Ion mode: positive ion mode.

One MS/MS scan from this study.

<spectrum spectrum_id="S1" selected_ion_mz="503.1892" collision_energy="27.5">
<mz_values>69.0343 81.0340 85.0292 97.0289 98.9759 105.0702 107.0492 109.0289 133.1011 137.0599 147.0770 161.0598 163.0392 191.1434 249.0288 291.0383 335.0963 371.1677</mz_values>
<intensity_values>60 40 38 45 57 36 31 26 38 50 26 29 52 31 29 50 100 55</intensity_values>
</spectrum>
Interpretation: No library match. No confident formula. Fragments with one fitting formula: 147.0770 C5H11N2O3+, 137.0599 C8H9O2+, 133.1011 C10H13+, 109.0289 C6H5O2+, 107.0492 C7H7O+, 105.0702 C8H9+, 97.0289 C5H5O2+, 81.0340 C5H5O+.
